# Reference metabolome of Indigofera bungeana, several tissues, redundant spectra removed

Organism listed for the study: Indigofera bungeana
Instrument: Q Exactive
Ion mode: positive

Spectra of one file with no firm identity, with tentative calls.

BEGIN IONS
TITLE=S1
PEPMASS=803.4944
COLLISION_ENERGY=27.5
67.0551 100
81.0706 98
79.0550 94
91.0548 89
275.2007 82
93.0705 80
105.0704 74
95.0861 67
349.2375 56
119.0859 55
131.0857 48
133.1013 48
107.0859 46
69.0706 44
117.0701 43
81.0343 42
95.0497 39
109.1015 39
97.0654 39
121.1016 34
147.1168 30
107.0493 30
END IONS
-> Small ions: 147.1168 C11H15+, 133.1013 C10H13+, 131.0857 C10H11+, 121.1016 C9H13+, 119.0859 C9H11+, 117.0701 C9H9+, 109.1015 C8H13+, 107.0859 C8H11+, 107.0493 C7H7O+, 105.0704 C8H9+, 95.0497 C6H7O+, 91.0548 C7H7+. Possible markers: 91.0548 (benzyl or tropylium). No confident formula. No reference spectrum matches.

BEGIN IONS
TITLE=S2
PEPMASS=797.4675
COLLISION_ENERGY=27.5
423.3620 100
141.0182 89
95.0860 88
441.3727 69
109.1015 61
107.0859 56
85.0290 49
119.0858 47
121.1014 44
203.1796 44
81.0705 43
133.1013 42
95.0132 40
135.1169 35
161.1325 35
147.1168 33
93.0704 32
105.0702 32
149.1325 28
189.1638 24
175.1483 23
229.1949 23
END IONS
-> [M+H]+ of C42H68O14; a weak lead is Soyasaponin III, CC1(C)CC(O)C2(C)CCC3(C)C(=CCC4C5(C)CCC(OC6OC(C(=O)O)C(O)C(O)C6OC6OC(CO)C(O)C(O)C6O)C(C)(CO)C5CCC43C)C2C1 or something close to it. Confidence 0.52.
Possible structures for C42H68O14 [M+H]+ (probability): Soyasaponin III, CC1(C)CC(O)C2(C)CCC3(C)C(=CCC4C5(C)CCC(OC6OC(C(=O)O)C(O)C(O)C6OC6OC(CO)C(O)C(O)C6O)C(C)(CO)C5CCC43C)C2C1 (0.29); not listed (0.71)
Peak formulas, by exact mass: 81.0705 C6H9+; 85.0290 C4H5O2+; 93.0704 C7H9+; 95.0132 C5H3O2+; 95.0860 C7H11+; 105.0702 C8H9+; 107.0859 C8H11+; 109.1015 C8H13+; 119.0858 C9H11+; 121.1014 C9H13+; 133.1013 C10H13+; 135.1169 C10H15+; 141.0182 C6H5O4+; 147.1168 C11H15+; 149.1325 C11H17+; 161.1325 C12H17+; 175.1483 C13H19+; 189.1638 C14H21+; 203.1796 C15H23+; 229.1949 C17H25+; 423.3620 C30H47O+; 441.3727 C30H49O2+

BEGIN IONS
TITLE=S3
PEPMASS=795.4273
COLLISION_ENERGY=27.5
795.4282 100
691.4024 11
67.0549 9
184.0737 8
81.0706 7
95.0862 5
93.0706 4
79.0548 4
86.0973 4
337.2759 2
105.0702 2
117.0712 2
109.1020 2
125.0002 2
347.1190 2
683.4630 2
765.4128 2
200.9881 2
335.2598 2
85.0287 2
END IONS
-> Small ions: 105.0702 C8H9+, 85.0287 C4H5O2+, 79.0548 C6H7+. No confident formula. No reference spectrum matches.

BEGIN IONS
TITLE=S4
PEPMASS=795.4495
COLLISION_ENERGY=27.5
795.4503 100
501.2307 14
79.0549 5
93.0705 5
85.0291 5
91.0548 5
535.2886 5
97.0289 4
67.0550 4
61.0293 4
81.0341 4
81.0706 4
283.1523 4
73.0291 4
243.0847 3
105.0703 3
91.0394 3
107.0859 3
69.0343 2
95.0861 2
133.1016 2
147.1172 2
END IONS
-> Ion formula probably C40H68NaO14+. Confidence 0.59.
Peak formulas, by exact mass: 61.0293 C2H5O2+; 67.0550 C5H7+; 69.0343 C4H5O+; 73.0291 C3H5O2+; 79.0549 C6H7+; 81.0341 C5H5O+; 81.0706 C6H9+; 85.0291 C4H5O2+; 91.0394 C3H7O3+; 91.0548 C7H7+; 93.0705 C7H9+; 95.0861 C7H11+; 97.0289 C5H5O2+; 105.0703 C8H9+; 107.0859 C8H11+; 133.1016 C10H13+; 147.1172 C11H15+; 243.0847 C9H16NaO6+; 283.1523 C13H24NaO5+; 501.2307 C22H38NaO11+; 535.2886 C27H44NaO9+; 795.4503 precursor

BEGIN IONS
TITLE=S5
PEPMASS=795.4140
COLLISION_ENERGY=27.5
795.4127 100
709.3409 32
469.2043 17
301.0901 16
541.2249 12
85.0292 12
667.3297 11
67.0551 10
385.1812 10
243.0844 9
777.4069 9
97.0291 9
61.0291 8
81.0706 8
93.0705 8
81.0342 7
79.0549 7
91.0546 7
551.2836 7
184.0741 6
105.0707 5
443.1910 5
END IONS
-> Small ions: 91.0546 C7H7+. Possible markers: 91.0546 (benzyl or tropylium). No confident formula. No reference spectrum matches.

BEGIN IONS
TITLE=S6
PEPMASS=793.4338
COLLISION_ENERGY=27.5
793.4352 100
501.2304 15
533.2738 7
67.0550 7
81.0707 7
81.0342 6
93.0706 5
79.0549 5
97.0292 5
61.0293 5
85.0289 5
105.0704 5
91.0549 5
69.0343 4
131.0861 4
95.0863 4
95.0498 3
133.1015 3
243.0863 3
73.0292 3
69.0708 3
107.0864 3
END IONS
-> Small ions: 133.1015 C10H13+, 131.0861 C10H11+, 105.0704 C8H9+, 85.0289 C4H5O2+. No confident formula. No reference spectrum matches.

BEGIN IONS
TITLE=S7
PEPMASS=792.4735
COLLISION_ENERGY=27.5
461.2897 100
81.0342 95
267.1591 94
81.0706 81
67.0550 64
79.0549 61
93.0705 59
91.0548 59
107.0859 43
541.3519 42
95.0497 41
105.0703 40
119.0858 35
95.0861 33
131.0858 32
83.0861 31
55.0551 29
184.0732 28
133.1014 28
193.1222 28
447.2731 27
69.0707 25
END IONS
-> Likely formula C39H66O15 ([M+NH4]+, ion C39H70NO15+). Confidence 0.93.
Peak formulas, by exact mass: 55.0551 C4H7+; 67.0550 C5H7+; 69.0707 C5H9+; 79.0549 C6H7+; 81.0342 C5H5O+; 81.0706 C6H9+; 83.0861 C6H11+; 91.0548 C7H7+; 93.0705 C7H9+; 95.0497 C6H7O+; 95.0861 C7H11+; 105.0703 C8H9+; 107.0859 C8H11+; 119.0858 C9H11+; 131.0858 C10H11+; 133.1014 C10H13+; 184.0732 C9H12O4+•; 193.1222 C12H17O2+; 267.1591 C15H23O4+

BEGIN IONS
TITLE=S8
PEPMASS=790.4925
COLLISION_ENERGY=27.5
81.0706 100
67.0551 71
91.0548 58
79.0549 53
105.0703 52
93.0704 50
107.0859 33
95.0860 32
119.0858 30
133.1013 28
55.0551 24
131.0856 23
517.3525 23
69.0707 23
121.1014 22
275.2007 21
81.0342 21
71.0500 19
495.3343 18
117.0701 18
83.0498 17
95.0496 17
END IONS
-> Small ions: 133.1013 C10H13+, 131.0856 C10H11+, 121.1014 C9H13+, 119.0858 C9H11+, 117.0701 C9H9+, 107.0859 C8H11+, 105.0703 C8H9+, 95.0860 C7H11+, 95.0496 C6H7O+, 93.0704 C7H9+. No confident formula. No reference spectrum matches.

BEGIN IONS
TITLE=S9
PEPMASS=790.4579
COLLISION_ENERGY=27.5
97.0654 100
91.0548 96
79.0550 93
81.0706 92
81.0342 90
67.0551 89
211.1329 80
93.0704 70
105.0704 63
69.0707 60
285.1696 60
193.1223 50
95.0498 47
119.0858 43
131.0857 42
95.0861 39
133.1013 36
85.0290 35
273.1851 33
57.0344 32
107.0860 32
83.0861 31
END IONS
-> Small ions: 133.1013 C10H13+, 131.0857 C10H11+, 119.0858 C9H11+, 107.0860 C8H11+, 105.0704 C8H9+. No confident formula. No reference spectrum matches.

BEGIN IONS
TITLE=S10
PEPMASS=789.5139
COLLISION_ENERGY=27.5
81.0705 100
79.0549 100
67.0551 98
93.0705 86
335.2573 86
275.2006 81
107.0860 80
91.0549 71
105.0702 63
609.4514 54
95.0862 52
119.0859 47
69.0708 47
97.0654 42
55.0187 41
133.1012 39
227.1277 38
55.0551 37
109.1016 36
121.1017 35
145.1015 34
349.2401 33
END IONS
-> Precursor loses C6H12O6 to 609.4514. Small ions: 145.1015 C11H13+, 133.1012 C10H13+, 121.1017 C9H13+, 119.0859 C9H11+, 109.1016 C8H13+, 107.0860 C8H11+, 105.0702 C8H9+. No confident formula. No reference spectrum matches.

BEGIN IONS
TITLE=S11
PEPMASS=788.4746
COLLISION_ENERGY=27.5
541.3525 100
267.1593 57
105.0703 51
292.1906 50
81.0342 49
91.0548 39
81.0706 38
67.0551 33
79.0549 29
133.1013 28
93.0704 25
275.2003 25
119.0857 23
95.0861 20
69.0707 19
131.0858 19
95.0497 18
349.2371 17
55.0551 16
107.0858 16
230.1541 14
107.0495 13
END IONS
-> Small ions: 133.1013 C10H13+, 131.0858 C10H11+, 119.0857 C9H11+, 107.0858 C8H11+, 107.0495 C7H7O+, 105.0703 C8H9+, 95.0861 C7H11+, 95.0497 C6H7O+. No confident formula. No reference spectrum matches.

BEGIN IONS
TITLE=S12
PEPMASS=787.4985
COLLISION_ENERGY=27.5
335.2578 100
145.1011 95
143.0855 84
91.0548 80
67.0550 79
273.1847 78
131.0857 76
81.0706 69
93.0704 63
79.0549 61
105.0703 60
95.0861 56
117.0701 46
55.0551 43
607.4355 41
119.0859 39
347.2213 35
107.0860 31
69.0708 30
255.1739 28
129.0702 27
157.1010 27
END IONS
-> Precursor loses C6H12O6 to 607.4355. Small ions: 157.1010 C12H13+, 145.1011 C11H13+, 143.0855 C11H11+, 131.0857 C10H11+, 129.0702 C10H9+, 119.0859 C9H11+, 117.0701 C9H9+, 107.0860 C8H11+, 105.0703 C8H9+, 95.0861 C7H11+, 93.0704 C7H9+. No confident formula. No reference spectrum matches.

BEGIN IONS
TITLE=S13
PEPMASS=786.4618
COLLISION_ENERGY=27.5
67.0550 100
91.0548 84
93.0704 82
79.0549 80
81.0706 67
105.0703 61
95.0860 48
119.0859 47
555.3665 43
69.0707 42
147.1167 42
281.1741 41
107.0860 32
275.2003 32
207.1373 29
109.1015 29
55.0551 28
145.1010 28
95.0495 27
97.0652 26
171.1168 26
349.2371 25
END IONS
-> Small ions: 171.1168 C13H15+, 147.1167 C11H15+, 145.1010 C11H13+, 119.0859 C9H11+, 109.1015 C8H13+, 107.0860 C8H11+, 105.0703 C8H9+, 97.0652 C6H9O+, 95.0860 C7H11+, 95.0495 C6H7O+, 93.0704 C7H9+, 91.0548 C7H7+. Possible markers: 91.0548 (benzyl or tropylium). No confident formula. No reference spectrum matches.

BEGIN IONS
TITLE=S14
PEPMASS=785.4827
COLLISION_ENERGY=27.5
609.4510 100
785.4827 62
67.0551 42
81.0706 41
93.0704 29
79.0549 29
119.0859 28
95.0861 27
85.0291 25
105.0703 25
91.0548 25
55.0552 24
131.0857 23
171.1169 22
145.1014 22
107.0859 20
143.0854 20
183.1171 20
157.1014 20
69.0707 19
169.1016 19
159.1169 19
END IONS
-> Precursor loses C6H8O6 to 609.4510. Small ions: 171.1169 C13H15+, 169.1016 C13H13+, 159.1169 C12H15+, 157.1014 C12H13+, 145.1014 C11H13+, 143.0854 C11H11+, 131.0857 C10H11+, 119.0859 C9H11+, 107.0859 C8H11+, 105.0703 C8H9+, 93.0704 C7H9+, 91.0548 C7H7+. Possible markers: 91.0548 (benzyl or tropylium). No confident formula. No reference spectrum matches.

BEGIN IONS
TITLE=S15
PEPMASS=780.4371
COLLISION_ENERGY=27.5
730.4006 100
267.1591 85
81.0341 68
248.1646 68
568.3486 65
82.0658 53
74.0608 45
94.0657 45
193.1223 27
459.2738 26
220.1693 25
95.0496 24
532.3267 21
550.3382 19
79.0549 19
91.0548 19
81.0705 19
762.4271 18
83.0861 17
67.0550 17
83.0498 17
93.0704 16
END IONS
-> Precursor loses H2O to 762.4271. Small ions: 95.0496 C6H7O+, 94.0657 C6H8N+, 93.0704 C7H9+, 91.0548 C7H7+. Possible markers: 91.0548 (benzyl or tropylium). No confident formula. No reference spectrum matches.

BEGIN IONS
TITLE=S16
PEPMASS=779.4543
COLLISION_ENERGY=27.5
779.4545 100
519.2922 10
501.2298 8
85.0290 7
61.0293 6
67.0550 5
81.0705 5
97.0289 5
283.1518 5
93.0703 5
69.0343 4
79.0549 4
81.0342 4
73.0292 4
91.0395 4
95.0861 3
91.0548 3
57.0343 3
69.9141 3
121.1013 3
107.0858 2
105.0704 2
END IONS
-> Likely formula C40H68O13 ([M+Na]+, ion C40H68NaO13+). Confidence 0.81.
Peak formulas, by exact mass: 57.0343 C3H5O+; 61.0293 C2H5O2+; 67.0550 C5H7+; 69.0343 C4H5O+; 73.0292 C3H5O2+; 79.0549 C6H7+; 81.0342 C5H5O+; 81.0705 C6H9+; 85.0290 C4H5O2+; 91.0395 C3H7O3+; 91.0548 C7H7+; 93.0703 C7H9+; 95.0861 C7H11+; 97.0289 C5H5O2+; 105.0704 C8H9+; 107.0858 C8H11+; 121.1013 C9H13+; 283.1518 C13H24NaO5+; 501.2298 C22H38NaO11+; 519.2922 C27H44NaO8+; 779.4545 precursor

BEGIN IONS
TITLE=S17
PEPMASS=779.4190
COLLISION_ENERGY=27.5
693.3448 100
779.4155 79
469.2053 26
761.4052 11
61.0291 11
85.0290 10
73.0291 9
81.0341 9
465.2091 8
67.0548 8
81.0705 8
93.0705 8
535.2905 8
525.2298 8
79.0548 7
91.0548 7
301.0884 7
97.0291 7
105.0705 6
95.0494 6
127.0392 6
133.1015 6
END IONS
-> Likely formula C39H64O14 ([M+Na]+, ion C39H64NaO14+). Confidence 0.78.
Peak formulas, by exact mass: 61.0291 C2H5O2+; 67.0548 C5H7+; 73.0291 C3H5O2+; 79.0548 C6H7+; 81.0341 C5H5O+; 81.0705 C6H9+; 85.0290 C4H5O2+; 91.0548 C7H7+; 93.0705 C7H9+; 95.0494 C6H7O+; 97.0291 C5H5O2+; 105.0705 C8H9+; 127.0392 C6H7O3+; 133.1015 C10H13+; 465.2091 C22H34NaO9+; 469.2053 C21H34NaO10+; 525.2298 C24H38NaO11+; 535.2905 C29H43O9+; 693.3448 C34H54NaO13+; 779.4155 precursor

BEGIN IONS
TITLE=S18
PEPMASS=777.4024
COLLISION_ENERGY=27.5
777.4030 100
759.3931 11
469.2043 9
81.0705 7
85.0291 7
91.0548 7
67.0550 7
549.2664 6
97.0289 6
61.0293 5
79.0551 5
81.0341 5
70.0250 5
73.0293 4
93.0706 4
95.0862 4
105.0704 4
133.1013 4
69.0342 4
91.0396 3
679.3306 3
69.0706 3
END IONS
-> Precursor loses H2O to 759.3931. Small ions: 133.1013 C10H13+, 105.0704 C8H9+, 97.0289 C5H5O2+. No confident formula. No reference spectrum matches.

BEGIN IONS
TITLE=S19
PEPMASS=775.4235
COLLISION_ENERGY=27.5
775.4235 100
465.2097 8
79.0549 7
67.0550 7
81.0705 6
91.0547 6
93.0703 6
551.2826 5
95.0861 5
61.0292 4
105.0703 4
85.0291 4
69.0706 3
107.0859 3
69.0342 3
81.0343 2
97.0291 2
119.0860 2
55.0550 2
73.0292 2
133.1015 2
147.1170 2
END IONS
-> Small ions: 147.1170 C11H15+, 133.1015 C10H13+, 119.0860 C9H11+, 107.0859 C8H11+, 105.0703 C8H9+, 93.0703 C7H9+, 91.0547 C7H7+. Possible markers: 91.0547 (benzyl or tropylium). No confident formula. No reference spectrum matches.

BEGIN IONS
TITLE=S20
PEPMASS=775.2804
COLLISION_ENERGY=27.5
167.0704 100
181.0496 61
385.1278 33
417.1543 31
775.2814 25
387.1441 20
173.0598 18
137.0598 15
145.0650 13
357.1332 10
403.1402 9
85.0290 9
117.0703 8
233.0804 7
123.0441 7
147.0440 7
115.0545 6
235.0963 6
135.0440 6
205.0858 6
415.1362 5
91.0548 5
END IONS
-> Likely formula C38H46O17 ([M+H]+, ion C38H47O17+). Class: Lignan glycosides. Confidence 0.80.
Peak formulas, by exact mass: 85.0290 C4H5O2+; 91.0548 C7H7+; 115.0545 C9H7+; 117.0703 C9H9+; 123.0441 C7H7O2+; 135.0440 C8H7O2+; 137.0598 C8H9O2+; 145.0650 C10H9O+; 147.0440 C9H7O2+; 167.0704 C9H11O3+; 173.0598 C11H9O2+; 181.0496 C9H9O4+; 205.0858 C12H13O3+; 233.0804 C13H13O4+; 235.0963 C13H15O4+; 357.1332 C20H21O6+; 385.1278 C21H21O7+; 387.1441 C21H23O7+; 403.1402 C21H23O8+; 417.1543 C22H25O8+; 775.2814 precursor

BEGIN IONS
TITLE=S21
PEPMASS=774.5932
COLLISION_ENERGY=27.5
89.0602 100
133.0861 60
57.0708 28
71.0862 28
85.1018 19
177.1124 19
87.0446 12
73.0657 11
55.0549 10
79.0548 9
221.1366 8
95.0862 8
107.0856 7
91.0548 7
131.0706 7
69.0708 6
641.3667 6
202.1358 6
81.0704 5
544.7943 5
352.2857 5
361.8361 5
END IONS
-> [M+NH4]+ of C39H80O13; a weak lead is CCCCCCCCCCCCCCCOCCOCCOCCOCCOCCOCCOCCOCCOCCOCCOCCOCCO or something close to it. Class: Organooxygen compounds. Confidence 0.54.
Possible structures for C39H80O13 [M+NH4]+ (probability): CCCCCCCCCCCCCCCOCCOCCOCCOCCOCCOCCOCCOCCOCCOCCOCCOCCO (0.54); not listed (0.46)
Peak formulas, by exact mass: 55.0549 C4H7+; 57.0708 C4H9+; 69.0708 C5H9+; 71.0862 C5H11+; 73.0657 C4H9O+; 79.0548 C6H7+; 81.0704 C6H9+; 85.1018 C6H13+; 87.0446 C4H7O2+; 89.0602 C4H9O2+; 91.0548 C7H7+; 95.0862 C7H11+; 107.0856 C8H11+; 131.0706 C6H11O3+; 133.0861 C6H13O3+; 177.1124 C8H17O4+; 352.2857 C21H38NO3+

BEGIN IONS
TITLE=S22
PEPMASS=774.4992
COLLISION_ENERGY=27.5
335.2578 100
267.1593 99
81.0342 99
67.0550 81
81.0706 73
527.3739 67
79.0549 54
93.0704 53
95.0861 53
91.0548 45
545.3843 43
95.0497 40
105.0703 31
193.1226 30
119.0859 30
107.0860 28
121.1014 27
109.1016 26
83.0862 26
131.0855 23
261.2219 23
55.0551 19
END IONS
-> Small ions: 131.0855 C10H11+, 121.1014 C9H13+, 119.0859 C9H11+, 109.1016 C8H13+, 107.0860 C8H11+, 105.0703 C8H9+, 95.0861 C7H11+, 95.0497 C6H7O+, 93.0704 C7H9+. No confident formula. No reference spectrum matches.
